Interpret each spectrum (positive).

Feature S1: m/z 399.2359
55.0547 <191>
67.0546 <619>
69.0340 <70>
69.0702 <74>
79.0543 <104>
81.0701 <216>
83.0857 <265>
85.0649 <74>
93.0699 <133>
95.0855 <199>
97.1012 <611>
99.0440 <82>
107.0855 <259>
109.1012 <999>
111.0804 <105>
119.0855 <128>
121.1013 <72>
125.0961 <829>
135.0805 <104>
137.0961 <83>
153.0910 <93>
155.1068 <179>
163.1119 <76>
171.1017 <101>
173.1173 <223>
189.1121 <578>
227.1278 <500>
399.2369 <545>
Ion formula probably C21H35O7+. This scan alone may not settle the call. (p = 0.71). Retention time: 272 s.
Peak formulas, by exact mass: 399.2369 C21H35O7+ precursor; 227.1278 C12H19O4+ (loss of C9H16O3); 189.1121 C9H17O4+; 173.1173 C9H17O3+; 171.1017 C9H15O3+; 163.1119 C11H15O+; 155.1068 C9H15O2+; 153.0910 C9H13O2+; 137.0961 C9H13O+; 119.0855 C9H11+; 111.0804 C7H11O+; 109.1012 C8H13+; 107.0855 C8H11+; 99.0440 C5H7O2+; 97.1012 C7H13+; 95.0855 C7H11+; 93.0699 C7H9+; 85.0649 C5H9O+; 83.0857 C6H11+; 81.0701 C6H9+; 79.0543 C6H7+; 69.0702 C5H9+; 69.0340 C4H5O+; 67.0546 C5H7+; 55.0547 C4H7+

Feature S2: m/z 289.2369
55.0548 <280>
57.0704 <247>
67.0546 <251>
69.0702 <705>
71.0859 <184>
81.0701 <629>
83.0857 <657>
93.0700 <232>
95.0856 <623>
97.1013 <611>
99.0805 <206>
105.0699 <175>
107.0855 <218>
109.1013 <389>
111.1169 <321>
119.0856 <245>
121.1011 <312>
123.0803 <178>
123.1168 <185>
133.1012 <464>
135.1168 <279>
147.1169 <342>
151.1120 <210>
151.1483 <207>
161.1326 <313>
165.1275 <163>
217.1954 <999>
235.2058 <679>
Ion C16H33O4+, likely [M+H]+ of C16H32O4; structure open. (p = 0.99). Retention time: 272 s.
Ranked candidates for C16H32O4 [M+H]+: 0.13 10,16-dihydroxyhexadecanoic acid, O=C(O)CCCCCCCCC(O)CCCCCCO; 0.05 9,16-dihydroxy-palmitic acid, O=C(O)CCCCCCCC(O)CCCCCCCO; 0.03 11,16-dihydroxyhexadecanoic acid, O=C(O)CCCCCCCCCC(O)CCCCCO; 0.79 something else
Peak formulas, by exact mass: 235.2058 C16H27O+ (loss of 3 H2O); 217.1954 C16H25+ (loss of H8O4); 151.1483 C11H19+ (loss of C5H14O4); 151.1120 C10H15O+ (loss of C6H18O3); 147.1169 C11H15+ (loss of C5H18O4); 135.1168 C10H15+ (loss of C6H18O4); 123.1168 C9H15+ (loss of C7H18O4); 119.0856 C9H11+ (loss of C7H22O4); 111.1169 C8H15+ (loss of C8H18O4); 109.1013 C8H13+ (loss of C8H20O4); 107.0855 C8H11+ (loss of C8H22O4); 105.0699 C8H9+ (loss of C8H24O4); 99.0805 C6H11O+ (loss of C10H22O3); 97.1013 C7H13+ (loss of C9H20O4); 95.0856 C7H11+ (loss of C9H22O4); 93.0700 C7H9+ (loss of C9H24O4); 83.0857 C6H11+; 81.0701 C6H9+; 71.0859 C5H11+; 69.0702 C5H9+; 67.0546 C5H7+; 57.0704 C4H9+; 55.0548 C4H7+

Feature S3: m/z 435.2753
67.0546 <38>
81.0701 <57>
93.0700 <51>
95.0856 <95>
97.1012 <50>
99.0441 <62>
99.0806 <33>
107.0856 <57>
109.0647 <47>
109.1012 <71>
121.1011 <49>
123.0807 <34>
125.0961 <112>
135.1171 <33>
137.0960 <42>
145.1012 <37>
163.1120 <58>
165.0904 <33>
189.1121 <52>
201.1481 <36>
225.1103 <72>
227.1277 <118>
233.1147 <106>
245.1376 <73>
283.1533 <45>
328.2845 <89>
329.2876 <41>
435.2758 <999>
The ion is C25H39O6+. This scan alone may not settle the call. (p = 0.93). Retention time: 273 s.
Peak formulas, by exact mass: 435.2758 C25H39O6+ precursor; 283.1533 C15H23O5+ (loss of C10H16O); 245.1376 C12H21O5+ (loss of C13H18O); 227.1277 C12H19O4+; 201.1481 C11H21O3+; 189.1121 C9H17O4+; 165.0904 C10H13O2+; 163.1120 C11H15O+; 145.1012 C11H13+; 137.0960 C9H13O+; 135.1171 C10H15+; 109.1012 C8H13+; 109.0647 C7H9O+; 107.0856 C8H11+; 99.0806 C6H11O+; 99.0441 C5H7O2+; 97.1012 C7H13+; 95.0856 C7H11+; 93.0700 C7H9+; 81.0701 C6H9+; 67.0546 C5H7+

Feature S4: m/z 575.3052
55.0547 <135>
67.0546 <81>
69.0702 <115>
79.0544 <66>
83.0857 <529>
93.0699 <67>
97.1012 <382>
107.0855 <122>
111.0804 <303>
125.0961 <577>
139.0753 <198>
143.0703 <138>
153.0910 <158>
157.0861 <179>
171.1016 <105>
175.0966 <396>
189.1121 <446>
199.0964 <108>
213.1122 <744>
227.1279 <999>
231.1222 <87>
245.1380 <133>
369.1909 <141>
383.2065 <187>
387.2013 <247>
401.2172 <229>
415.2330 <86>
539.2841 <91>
Ion formula probably C28H47O12+. Retention time: 273 s.
Peak formulas, by exact mass: 539.2841 C28H43O10+ (loss of 2 H2O); 415.2330 C21H35O8+ (loss of C7H12O4); 401.2172 C20H33O8+ (loss of C8H14O4); 387.2013 C19H31O8+ (loss of C9H16O4); 383.2065 C20H31O7+ (loss of C8H16O5); 369.1909 C19H29O7+; 245.1380 C12H21O5+; 231.1222 C11H19O5+; 227.1279 C12H19O4+; 213.1122 C11H17O4+; 199.0964 C10H15O4+; 189.1121 C9H17O4+; 175.0966 C8H15O4+; 171.1016 C9H15O3+; 157.0861 C8H13O3+; 153.0910 C9H13O2+; 143.0703 C7H11O3+; 139.0753 C8H11O2+; 111.0804 C7H11O+; 107.0855 C8H11+; 97.1012 C7H13+; 93.0699 C7H9+; 83.0857 C6H11+; 79.0544 C6H7+; 69.0702 C5H9+; 67.0546 C5H7+; 55.0547 C4H7+

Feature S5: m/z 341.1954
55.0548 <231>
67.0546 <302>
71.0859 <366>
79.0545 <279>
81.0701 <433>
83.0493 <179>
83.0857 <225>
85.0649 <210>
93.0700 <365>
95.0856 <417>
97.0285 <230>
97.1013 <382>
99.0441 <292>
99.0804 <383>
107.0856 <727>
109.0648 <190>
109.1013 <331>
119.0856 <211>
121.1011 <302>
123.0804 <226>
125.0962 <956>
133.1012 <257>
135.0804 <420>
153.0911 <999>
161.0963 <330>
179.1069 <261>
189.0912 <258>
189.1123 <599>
Ion formula probably C18H29O6+. This scan alone may not settle the call. (p = 0.74). Retention time: 273 s.
Peak formulas, by exact mass: 189.1123 C9H17O4+ (loss of C9H12O2); 179.1069 C11H15O2+ (loss of C7H14O4); 161.0963 C11H13O+ (loss of C7H16O5); 153.0911 C9H13O2+ (loss of C9H16O4); 119.0856 C9H11+; 109.1013 C8H13+; 109.0648 C7H9O+; 107.0856 C8H11+; 99.0804 C6H11O+; 99.0441 C5H7O2+; 97.1013 C7H13+; 97.0285 C5H5O2+; 95.0856 C7H11+; 93.0700 C7H9+; 85.0649 C5H9O+; 83.0857 C6H11+; 83.0493 C5H7O+; 81.0701 C6H9+; 79.0545 C6H7+; 71.0859 C5H11+; 67.0546 C5H7+; 55.0548 C4H7+

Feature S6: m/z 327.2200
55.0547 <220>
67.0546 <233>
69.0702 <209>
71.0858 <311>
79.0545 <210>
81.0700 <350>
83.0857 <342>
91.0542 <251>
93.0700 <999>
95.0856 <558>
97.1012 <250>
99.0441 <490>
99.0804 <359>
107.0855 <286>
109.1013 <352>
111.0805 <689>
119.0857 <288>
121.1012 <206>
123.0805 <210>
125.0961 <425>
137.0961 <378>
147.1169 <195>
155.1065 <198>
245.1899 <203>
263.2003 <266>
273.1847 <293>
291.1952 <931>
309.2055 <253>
Small ions: 147.1169 C11H15+, 119.0857 C9H11+, 111.0805 C7H11O+, 109.1013 C8H13+, 107.0855 C8H11+, 99.0804 C6H11O+, 99.0441 C5H7O2+, 97.1012 C7H13+, 95.0856 C7H11+, 93.0700 C7H9+, 91.0542 C7H7+, 83.0857 C6H11+, 81.0700 C6H9+, 79.0545 C6H7+, 71.0858 C5H11+, 69.0702 C5H9+, 67.0546 C5H7+, 55.0547 C4H7+. Often a marker: 91.0542 (benzyl or tropylium); isomers are possible. Formula: undetermined. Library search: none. Retention time: 273 s.

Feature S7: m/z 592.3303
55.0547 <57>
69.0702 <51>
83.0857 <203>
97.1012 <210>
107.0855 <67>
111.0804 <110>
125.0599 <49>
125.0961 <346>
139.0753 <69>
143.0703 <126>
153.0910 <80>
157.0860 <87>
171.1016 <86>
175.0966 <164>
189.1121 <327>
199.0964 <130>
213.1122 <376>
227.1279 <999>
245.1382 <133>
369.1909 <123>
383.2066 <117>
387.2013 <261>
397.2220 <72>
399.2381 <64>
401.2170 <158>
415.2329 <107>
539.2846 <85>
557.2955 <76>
Ion formula probably C28H50NO12+. Retention time: 274 s.
Peak formulas, by exact mass: 557.2955 C28H45O11+ (loss of H2O + NH3); 539.2846 C28H43O10+ (loss of 2 H2O + NH3); 415.2329 C21H35O8+ (loss of C7H15NO4); 401.2170 C20H33O8+ (loss of C8H17NO4); 399.2381 C21H35O7+ (loss of C7H15NO5); 397.2220 C21H33O7+ (loss of C7H17NO5); 387.2013 C19H31O8+; 383.2066 C20H31O7+; 369.1909 C19H29O7+; 245.1382 C12H21O5+; 227.1279 C12H19O4+; 213.1122 C11H17O4+; 199.0964 C10H15O4+; 189.1121 C9H17O4+; 175.0966 C8H15O4+; 171.1016 C9H15O3+; 157.0860 C8H13O3+; 153.0910 C9H13O2+; 143.0703 C7H11O3+; 139.0753 C8H11O2+; 125.0599 C7H9O2+; 111.0804 C7H11O+; 107.0855 C8H11+; 97.1012 C7H13+; 83.0857 C6H11+; 69.0702 C5H9+; 55.0547 C4H7+

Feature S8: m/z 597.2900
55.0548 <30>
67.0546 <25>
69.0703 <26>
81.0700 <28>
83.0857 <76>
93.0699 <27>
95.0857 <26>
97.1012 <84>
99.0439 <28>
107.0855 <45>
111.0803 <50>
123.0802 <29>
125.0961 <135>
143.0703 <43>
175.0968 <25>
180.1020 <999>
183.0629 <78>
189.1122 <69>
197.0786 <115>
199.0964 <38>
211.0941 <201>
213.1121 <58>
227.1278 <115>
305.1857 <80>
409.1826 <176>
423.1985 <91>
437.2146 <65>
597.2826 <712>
Small ions: 97.1012 C7H13+, 83.0857 C6H11+. Formula: undetermined. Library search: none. Retention time: 274 s.

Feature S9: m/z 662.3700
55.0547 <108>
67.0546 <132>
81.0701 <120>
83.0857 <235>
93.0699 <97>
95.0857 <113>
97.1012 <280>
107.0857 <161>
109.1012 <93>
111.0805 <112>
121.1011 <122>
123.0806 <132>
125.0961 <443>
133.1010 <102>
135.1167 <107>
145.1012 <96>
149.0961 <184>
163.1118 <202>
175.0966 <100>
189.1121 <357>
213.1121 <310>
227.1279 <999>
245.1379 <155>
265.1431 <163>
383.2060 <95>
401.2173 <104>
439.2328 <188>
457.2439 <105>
Ion formula probably C32H56NO13+. (p = 0.78). Retention time: 275 s.
Peak formulas, by exact mass: 457.2439 C23H37O9+; 439.2328 C23H35O8+; 401.2173 C20H33O8+; 383.2060 C20H31O7+; 265.1431 C15H21O4+; 245.1379 C12H21O5+; 227.1279 C12H19O4+; 213.1121 C11H17O4+; 189.1121 C9H17O4+; 175.0966 C8H15O4+; 163.1118 C11H15O+; 149.0961 C10H13O+; 145.1012 C11H13+; 135.1167 C10H15+; 111.0805 C7H11O+; 109.1012 C8H13+; 107.0857 C8H11+; 97.1012 C7H13+; 95.0857 C7H11+; 93.0699 C7H9+; 83.0857 C6H11+; 81.0701 C6H9+; 67.0546 C5H7+; 55.0547 C4H7+

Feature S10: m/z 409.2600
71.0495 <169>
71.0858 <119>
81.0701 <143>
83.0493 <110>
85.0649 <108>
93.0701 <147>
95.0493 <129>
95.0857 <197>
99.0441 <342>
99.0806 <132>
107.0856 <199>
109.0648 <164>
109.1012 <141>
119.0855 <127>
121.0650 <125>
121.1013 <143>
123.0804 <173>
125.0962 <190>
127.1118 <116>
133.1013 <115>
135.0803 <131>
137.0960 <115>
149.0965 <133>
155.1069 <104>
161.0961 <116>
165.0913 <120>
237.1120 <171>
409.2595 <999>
Ion formula probably C23H37O6+. The call may need more than this one scan. (p = 0.63). Retention time: 276 s.
Peak formulas, by exact mass: 409.2595 C23H37O6+ precursor; 237.1120 C13H17O4+ (loss of C10H20O2); 165.0913 C10H13O2+; 161.0961 C11H13O+; 155.1069 C9H15O2+; 149.0965 C10H13O+; 137.0960 C9H13O+; 127.1118 C8H15O+; 121.0650 C8H9O+; 119.0855 C9H11+; 109.1012 C8H13+; 109.0648 C7H9O+; 107.0856 C8H11+; 99.0806 C6H11O+; 99.0441 C5H7O2+; 95.0857 C7H11+; 95.0493 C6H7O+; 93.0701 C7H9+; 85.0649 C5H9O+; 83.0493 C5H7O+; 81.0701 C6H9+; 71.0858 C5H11+; 71.0495 C4H7O+

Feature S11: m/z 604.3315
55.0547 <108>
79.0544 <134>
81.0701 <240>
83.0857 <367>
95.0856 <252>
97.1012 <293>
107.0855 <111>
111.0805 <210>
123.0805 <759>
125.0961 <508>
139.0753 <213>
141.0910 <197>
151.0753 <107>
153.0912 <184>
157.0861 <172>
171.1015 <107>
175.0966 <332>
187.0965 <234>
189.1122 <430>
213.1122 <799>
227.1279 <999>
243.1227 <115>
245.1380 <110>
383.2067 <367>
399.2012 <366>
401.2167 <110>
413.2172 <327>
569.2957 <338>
Losses from the precursor: H2O + NH3 to 569.2957. Ranked ion formulas (unconfirmed): C29H50NO12+ (100% of fragment height). Under C29H50NO12+: assigned ions: 569.2957 C29H45O11+, 413.2172 C21H33O8+, 401.2167 C20H33O8+, 399.2012 C20H31O8+, 383.2067 C20H31O7+, 245.1380 C12H21O5+, 243.1227 C12H19O5+, 227.1279 C12H19O4+, 213.1122 C11H17O4+, 189.1122 C9H17O4+, 187.0965 C9H15O4+, 175.0966 C8H15O4+, 171.1015 C9H15O3+, 157.0861 C8H13O3+, 153.0912 C9H13O2+, 151.0753 C9H11O2+, 141.0910 C8H13O2+, 139.0753 C8H11O2+, 111.0805 C7H11O+, 107.0855 C8H11+, 97.1012 C7H13+, 95.0856 C7H11+, 83.0857 C6H11+, 81.0701 C6H9+, 79.0544 C6H7+, 55.0547 C4H7+. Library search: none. Retention time: 276 s.

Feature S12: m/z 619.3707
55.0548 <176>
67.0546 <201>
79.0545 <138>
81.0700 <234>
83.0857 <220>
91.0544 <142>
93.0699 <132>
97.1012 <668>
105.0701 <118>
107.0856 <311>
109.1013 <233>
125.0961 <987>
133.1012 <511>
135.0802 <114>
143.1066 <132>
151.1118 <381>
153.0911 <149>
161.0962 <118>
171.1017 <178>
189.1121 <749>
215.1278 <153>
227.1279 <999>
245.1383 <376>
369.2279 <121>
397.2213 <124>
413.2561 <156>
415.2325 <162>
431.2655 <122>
Ion formula probably C31H55O12+. Another ion of the same compound would help confirm this. (p = 0.62). Retention time: 276 s.
Peak formulas, by exact mass: 431.2655 C22H39O8+ (loss of C9H16O4); 415.2325 C21H35O8+; 397.2213 C21H33O7+; 369.2279 C20H33O6+; 245.1383 C12H21O5+; 227.1279 C12H19O4+; 215.1278 C11H19O4+; 189.1121 C9H17O4+; 171.1017 C9H15O3+; 161.0962 C11H13O+; 153.0911 C9H13O2+; 151.1118 C10H15O+; 143.1066 C8H15O2+; 109.1013 C8H13+; 107.0856 C8H11+; 105.0701 C8H9+; 97.1012 C7H13+; 93.0699 C7H9+; 91.0544 C7H7+; 83.0857 C6H11+; 81.0700 C6H9+; 79.0545 C6H7+; 67.0546 C5H7+; 55.0548 C4H7+

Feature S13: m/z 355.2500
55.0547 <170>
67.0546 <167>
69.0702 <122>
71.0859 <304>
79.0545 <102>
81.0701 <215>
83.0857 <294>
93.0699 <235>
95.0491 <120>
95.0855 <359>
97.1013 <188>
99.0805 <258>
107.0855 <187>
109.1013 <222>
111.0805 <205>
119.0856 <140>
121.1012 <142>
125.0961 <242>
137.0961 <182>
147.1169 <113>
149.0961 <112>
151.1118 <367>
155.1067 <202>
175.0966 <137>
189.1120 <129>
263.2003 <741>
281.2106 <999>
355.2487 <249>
Ion C20H35O5+, likely [M+H]+ of C20H34O5; structure open. (p = 0.80). Retention time: 277 s.
Peak formulas, by exact mass: 355.2487 C20H35O5+ precursor; 281.2106 C17H29O3+ (loss of C3H6O2); 263.2003 C17H27O2+ (loss of C3H8O3); 189.1120 C9H17O4+ (loss of C11H18O); 175.0966 C8H15O4+ (loss of C12H20O); 155.1067 C9H15O2+; 151.1118 C10H15O+; 149.0961 C10H13O+; 147.1169 C11H15+; 137.0961 C9H13O+; 119.0856 C9H11+; 111.0805 C7H11O+; 109.1013 C8H13+; 107.0855 C8H11+; 99.0805 C6H11O+; 97.1013 C7H13+; 95.0855 C7H11+; 95.0491 C6H7O+; 93.0699 C7H9+; 83.0857 C6H11+; 81.0701 C6H9+; 79.0545 C6H7+; 71.0859 C5H11+; 69.0702 C5H9+; 67.0546 C5H7+; 55.0547 C4H7+

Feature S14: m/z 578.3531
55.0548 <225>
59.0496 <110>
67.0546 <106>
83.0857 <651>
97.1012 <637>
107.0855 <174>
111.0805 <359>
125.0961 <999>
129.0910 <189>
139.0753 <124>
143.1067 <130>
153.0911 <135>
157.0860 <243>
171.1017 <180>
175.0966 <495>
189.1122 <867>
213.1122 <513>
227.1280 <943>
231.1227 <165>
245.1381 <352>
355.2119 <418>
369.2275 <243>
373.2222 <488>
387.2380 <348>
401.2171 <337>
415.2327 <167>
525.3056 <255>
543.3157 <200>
Ion formula probably C28H52NO11+. Retention time: 277 s.
Peak formulas, by exact mass: 543.3157 C28H47O10+ (loss of H2O + NH3); 525.3056 C28H45O9+ (loss of 2 H2O + NH3); 415.2327 C21H35O8+ (loss of C7H17NO3); 401.2171 C20H33O8+ (loss of C8H19NO3); 387.2380 C20H35O7+ (loss of C8H17NO4); 373.2222 C19H33O7+; 369.2275 C20H33O6+; 355.2119 C19H31O6+; 245.1381 C12H21O5+; 231.1227 C11H19O5+; 227.1280 C12H19O4+; 213.1122 C11H17O4+; 189.1122 C9H17O4+; 175.0966 C8H15O4+; 171.1017 C9H15O3+; 157.0860 C8H13O3+; 153.0911 C9H13O2+; 143.1067 C8H15O2+; 139.0753 C8H11O2+; 129.0910 C7H13O2+; 111.0805 C7H11O+; 107.0855 C8H11+; 97.1012 C7H13+; 83.0857 C6H11+; 67.0546 C5H7+; 59.0496 C3H7O+; 55.0548 C4H7+

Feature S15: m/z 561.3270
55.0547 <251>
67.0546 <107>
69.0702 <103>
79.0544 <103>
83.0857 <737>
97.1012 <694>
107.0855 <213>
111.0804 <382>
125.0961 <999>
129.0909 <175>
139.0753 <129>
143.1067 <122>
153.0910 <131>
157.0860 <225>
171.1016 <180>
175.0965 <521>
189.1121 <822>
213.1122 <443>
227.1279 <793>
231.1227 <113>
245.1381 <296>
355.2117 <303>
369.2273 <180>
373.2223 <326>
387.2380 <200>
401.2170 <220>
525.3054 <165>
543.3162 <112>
Ion formula probably C28H49O11+. Retention time: 277 s.
Peak formulas, by exact mass: 543.3162 C28H47O10+ (loss of H2O); 525.3054 C28H45O9+ (loss of 2 H2O); 401.2170 C20H33O8+ (loss of C8H16O3); 387.2380 C20H35O7+ (loss of C8H14O4); 373.2223 C19H33O7+ (loss of C9H16O4); 369.2273 C20H33O6+ (loss of C8H16O5); 355.2117 C19H31O6+; 245.1381 C12H21O5+; 231.1227 C11H19O5+; 227.1279 C12H19O4+; 213.1122 C11H17O4+; 189.1121 C9H17O4+; 175.0965 C8H15O4+; 171.1016 C9H15O3+; 157.0860 C8H13O3+; 153.0910 C9H13O2+; 143.1067 C8H15O2+; 139.0753 C8H11O2+; 129.0909 C7H13O2+; 111.0804 C7H11O+; 107.0855 C8H11+; 97.1012 C7H13+; 83.0857 C6H11+; 79.0544 C6H7+; 69.0702 C5H9+; 67.0546 C5H7+; 55.0547 C4H7+

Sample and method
Species: Homo sapiens
Mass spectrometer: Q Exactive
Method: C18 positive ESI, Q Exactive
Material: anal region
Extract: ethanol-water (9:1)
Clinical group: healthy
Study: Amerindians UrbanizationGradient
Repository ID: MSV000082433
